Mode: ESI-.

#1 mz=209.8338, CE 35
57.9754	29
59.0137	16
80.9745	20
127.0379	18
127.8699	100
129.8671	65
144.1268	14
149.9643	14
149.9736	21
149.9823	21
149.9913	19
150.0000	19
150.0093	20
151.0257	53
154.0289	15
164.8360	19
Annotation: Reads as inorganic or metal-containing ion. A better scan would help confirm this. Confidence 0.78. Eluted at 2.1 min.

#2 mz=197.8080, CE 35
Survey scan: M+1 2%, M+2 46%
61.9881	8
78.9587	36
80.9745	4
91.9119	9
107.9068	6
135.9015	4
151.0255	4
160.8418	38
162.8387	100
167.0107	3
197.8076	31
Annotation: Reads as inorganic or metal-containing ion. Confidence 0.80. Eluted at 2.1 min.

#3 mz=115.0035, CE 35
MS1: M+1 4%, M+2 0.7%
71.0135	100 "C3H3O2-"
72.9435	4
95.8636	4
97.9309	21
115.0034	11 "C4H3O4- precursor"
Annotation: C4H3O4-; most likely C4H4O4 as [M-H]-. No structure assigned. Confidence 0.78. Eluted at 2.1 min.
Structure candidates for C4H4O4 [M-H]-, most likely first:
- Fumaric acid, O=C(O)C=CC(=O)O (36%)
- none of these (64%)

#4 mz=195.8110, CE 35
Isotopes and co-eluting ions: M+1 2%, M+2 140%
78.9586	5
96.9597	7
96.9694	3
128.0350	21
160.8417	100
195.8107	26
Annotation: Reads as inorganic or metal-containing ion. Confidence 0.80. Eluted at 2.1 min.

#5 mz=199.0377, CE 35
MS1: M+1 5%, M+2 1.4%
62.9638	100
78.9587	9 "O3P-"
80.9744	42 "H2O3P-"
98.9564	4
114.9513	7
142.9463	3
162.8389	17
164.8358	14
199.0373	25 "C5H12O6P- precursor"
Annotation: C5H12O6P-; most likely C5H13O6P as [M-H]-. No structure assigned. Confidence 0.72. Eluted at 2.1 min.
Structure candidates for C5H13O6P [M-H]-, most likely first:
- OCC(CO)(CO)COP(O)O (18%)
- [(2R,3S)-2,3,4-trihydroxypentyl] dihydrogen phosphite, CC(O)C(O)C(O)COP(O)O (6%)
- none of these (76%)

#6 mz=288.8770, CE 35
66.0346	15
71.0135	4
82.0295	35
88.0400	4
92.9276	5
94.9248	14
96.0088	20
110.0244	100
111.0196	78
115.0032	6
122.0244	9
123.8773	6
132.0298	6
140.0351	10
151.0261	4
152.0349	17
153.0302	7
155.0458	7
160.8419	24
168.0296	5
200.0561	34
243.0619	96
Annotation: Reads as inorganic or metal-containing ion. A better scan would help confirm this. Confidence 0.78. The spectrum may be mixed. Eluted at 2.0 min.

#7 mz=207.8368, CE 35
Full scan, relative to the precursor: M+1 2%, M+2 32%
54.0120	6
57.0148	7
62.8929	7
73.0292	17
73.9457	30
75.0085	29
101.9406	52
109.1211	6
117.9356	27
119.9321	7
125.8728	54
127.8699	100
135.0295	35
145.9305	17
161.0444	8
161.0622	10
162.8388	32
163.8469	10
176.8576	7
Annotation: Reads as inorganic or metal-containing ion. Confidence 0.80. Eluted at 2.1 min.

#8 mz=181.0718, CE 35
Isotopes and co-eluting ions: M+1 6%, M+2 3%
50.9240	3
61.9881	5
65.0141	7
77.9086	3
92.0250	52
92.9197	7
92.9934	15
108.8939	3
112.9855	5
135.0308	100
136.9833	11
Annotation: Best ion formula, uncertain: C6H13O6-. A better scan would help confirm this. Eluted at 2.0 min.

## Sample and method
Source: Homo sapiens
Instrument: Thermo Fusion Tribrid Orbitrap
This injection: material: colon biopsy; treatment: none (non-IBD control); clinical group: non-IBD control; chromatography: Reversed phase; ACQUITY UPLC CSH C18 (100 x 1 mm, 1.7 um); factor: Control; sample source: Biopsy
Study: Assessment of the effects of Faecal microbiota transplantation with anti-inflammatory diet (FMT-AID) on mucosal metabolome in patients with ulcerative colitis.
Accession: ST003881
